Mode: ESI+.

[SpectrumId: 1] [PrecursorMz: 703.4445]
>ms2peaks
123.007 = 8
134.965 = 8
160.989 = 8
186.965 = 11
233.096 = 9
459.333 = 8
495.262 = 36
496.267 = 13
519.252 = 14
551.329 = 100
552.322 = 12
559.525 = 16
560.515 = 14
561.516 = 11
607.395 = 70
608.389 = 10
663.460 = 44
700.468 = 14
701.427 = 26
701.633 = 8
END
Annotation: Best ion formula, uncertain: C42H65NaO5P+. This scan alone may not settle the call. Confidence 0.72. RT = 520 s.
Assigned peaks: 233.096 C17H13O+; 495.262 C28H41NaO4P+; 607.395 C38H56O4P+

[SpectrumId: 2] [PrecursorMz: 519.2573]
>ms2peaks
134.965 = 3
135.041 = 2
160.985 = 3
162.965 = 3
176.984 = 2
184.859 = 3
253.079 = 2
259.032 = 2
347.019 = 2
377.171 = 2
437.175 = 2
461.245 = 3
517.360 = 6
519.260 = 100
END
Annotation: Best ion formula, uncertain: C26H40NaO9+. This scan alone may not settle the call. RT = 523 s

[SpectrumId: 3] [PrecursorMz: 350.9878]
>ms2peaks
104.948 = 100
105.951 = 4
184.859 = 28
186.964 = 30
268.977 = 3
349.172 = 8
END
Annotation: Likely inorganic or metal-containing ion. Confidence 0.80. RT = 548 s

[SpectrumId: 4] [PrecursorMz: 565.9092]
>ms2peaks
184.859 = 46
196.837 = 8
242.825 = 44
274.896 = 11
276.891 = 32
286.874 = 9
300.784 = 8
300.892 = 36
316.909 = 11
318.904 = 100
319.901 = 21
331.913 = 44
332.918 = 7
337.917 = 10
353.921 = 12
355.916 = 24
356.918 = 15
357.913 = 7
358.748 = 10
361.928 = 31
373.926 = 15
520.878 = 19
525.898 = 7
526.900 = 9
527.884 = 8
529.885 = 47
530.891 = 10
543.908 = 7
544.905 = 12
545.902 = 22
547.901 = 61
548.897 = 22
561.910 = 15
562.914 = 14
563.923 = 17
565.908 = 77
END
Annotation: Likely inorganic or metal-containing ion. Confidence 0.80. RT = 557 s

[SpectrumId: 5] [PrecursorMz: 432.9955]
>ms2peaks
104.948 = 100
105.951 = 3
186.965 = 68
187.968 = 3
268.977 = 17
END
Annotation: Likely inorganic or metal-containing ion. Confidence 0.80. RT = 561 s

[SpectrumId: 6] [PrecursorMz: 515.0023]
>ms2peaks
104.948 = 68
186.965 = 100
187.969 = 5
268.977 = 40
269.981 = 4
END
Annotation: Likely inorganic or metal-containing ion. Confidence 0.80. RT = 562 s

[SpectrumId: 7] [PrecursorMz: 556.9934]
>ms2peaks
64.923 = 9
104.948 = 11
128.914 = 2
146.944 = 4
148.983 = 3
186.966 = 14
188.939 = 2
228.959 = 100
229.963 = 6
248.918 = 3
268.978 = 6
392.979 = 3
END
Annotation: Likely inorganic or metal-containing ion. Confidence 0.80. RT = 570 s

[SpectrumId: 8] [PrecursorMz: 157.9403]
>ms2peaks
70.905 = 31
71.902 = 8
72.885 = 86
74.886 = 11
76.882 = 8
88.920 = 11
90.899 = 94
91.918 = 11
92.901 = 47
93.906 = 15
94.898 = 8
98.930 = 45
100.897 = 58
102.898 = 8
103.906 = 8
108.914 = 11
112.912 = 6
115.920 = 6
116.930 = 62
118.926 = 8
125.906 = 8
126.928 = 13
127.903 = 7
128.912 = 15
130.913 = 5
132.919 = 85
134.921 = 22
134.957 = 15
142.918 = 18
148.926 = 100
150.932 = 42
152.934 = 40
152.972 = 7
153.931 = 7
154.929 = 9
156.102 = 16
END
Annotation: Likely inorganic or metal-containing ion. Confidence 0.80. RT = 573 s

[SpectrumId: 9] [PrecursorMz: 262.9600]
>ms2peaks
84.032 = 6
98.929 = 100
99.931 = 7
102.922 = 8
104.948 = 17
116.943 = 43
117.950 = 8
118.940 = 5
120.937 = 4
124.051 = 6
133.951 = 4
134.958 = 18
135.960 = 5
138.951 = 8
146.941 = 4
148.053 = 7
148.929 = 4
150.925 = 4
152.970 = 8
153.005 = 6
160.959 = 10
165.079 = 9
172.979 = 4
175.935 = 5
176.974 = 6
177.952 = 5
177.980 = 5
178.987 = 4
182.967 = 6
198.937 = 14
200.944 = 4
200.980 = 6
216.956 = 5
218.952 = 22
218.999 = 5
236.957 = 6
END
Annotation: Likely inorganic or metal-containing ion. This scan alone may not settle the call. Confidence 0.78. RT = 577 s

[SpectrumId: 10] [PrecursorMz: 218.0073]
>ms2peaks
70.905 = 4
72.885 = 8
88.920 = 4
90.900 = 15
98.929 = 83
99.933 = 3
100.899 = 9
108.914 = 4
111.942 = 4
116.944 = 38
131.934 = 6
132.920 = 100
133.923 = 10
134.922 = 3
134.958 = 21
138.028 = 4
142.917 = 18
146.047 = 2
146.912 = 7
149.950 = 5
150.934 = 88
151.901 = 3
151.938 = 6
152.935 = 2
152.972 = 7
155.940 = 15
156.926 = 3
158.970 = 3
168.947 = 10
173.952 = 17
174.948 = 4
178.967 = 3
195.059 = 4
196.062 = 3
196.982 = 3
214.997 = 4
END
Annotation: Likely inorganic or metal-containing ion. Confidence 0.80. RT = 581 s

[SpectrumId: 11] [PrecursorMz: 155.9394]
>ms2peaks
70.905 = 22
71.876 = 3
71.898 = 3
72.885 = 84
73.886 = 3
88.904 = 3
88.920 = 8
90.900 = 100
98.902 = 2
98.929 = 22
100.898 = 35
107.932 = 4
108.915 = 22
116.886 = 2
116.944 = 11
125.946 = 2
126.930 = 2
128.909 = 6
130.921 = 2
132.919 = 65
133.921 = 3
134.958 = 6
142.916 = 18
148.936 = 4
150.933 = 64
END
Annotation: Likely inorganic or metal-containing ion. Confidence 0.80. RT = 584 s

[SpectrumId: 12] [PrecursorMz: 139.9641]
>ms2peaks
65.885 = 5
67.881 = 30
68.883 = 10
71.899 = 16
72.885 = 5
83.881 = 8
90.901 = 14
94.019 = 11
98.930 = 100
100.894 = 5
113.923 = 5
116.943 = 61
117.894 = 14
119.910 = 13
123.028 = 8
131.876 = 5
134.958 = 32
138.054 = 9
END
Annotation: Likely inorganic or metal-containing ion. Confidence 0.80. RT = 585 s

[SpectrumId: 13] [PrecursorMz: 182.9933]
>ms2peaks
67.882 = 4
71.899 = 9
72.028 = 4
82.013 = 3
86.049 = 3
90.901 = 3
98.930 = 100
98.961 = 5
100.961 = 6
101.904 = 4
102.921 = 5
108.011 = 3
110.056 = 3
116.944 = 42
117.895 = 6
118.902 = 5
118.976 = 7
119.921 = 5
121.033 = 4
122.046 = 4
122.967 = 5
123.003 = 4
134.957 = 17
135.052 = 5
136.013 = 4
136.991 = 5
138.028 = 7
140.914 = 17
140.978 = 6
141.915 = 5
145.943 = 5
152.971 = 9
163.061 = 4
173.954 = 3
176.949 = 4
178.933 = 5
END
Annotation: Likely inorganic or metal-containing ion. Confidence 0.80. RT = 590 s

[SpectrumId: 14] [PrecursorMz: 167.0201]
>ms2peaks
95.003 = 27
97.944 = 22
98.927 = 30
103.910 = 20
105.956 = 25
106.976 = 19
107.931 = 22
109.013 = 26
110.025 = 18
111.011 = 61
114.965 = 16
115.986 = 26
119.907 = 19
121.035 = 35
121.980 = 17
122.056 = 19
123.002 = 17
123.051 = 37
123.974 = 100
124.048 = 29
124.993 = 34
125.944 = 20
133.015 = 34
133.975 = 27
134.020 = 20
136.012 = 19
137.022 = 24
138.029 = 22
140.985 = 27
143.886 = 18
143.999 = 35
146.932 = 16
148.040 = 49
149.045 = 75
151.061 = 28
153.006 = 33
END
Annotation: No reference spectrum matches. Formula: undetermined. RT = 591 s

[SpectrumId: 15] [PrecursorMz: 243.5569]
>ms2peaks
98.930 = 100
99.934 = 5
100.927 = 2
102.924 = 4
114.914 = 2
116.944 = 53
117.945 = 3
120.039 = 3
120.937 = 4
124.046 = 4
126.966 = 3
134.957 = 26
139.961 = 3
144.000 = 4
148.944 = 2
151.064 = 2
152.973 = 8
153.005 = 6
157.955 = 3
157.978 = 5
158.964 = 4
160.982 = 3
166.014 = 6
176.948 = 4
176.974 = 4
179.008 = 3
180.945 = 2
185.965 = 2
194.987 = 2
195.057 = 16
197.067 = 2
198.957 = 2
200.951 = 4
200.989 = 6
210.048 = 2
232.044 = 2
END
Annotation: Likely inorganic or metal-containing ion. Confidence 0.80. RT = 597 s

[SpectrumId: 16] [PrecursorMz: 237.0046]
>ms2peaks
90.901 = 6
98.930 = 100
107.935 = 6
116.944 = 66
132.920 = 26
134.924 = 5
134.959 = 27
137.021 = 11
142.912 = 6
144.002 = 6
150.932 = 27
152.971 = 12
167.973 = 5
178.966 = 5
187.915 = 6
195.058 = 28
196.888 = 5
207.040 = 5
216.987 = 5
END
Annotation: Likely inorganic or metal-containing ion. Confidence 0.80. RT = 599 s

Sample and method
MS platform: impact HD
Study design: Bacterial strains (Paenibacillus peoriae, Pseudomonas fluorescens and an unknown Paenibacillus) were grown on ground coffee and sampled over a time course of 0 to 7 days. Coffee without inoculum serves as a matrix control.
This injection: run type: blank
Dataset: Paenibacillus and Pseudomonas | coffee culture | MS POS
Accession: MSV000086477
